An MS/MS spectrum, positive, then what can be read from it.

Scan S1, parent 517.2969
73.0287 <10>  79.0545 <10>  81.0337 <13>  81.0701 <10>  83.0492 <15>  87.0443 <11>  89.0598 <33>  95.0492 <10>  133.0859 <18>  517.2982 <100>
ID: C24H46NaO10+; most likely C24H46O10 as [M+Na]+. No structure assigned. Another ion of the same compound would help confirm this. Observed at 4.9 min.
Peaks:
  73.0287 C3H5O2+
  79.0545 C6H7+
  81.0337 C5H5O+
  81.0701 C6H9+
  83.0492 C5H7O+
  87.0443 C4H7O2+
  89.0598 C4H9O2+
  95.0492 C6H7O+
  517.2982 C24H46NaO10+ (precursor)

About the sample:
Sample origin: Homo sapiens
Acquired on: Q Exactive
Run details: extract: 90% methanol; material: feces; swab type: S1; method: C18 RP-UHPLC Q Exactive positive
Data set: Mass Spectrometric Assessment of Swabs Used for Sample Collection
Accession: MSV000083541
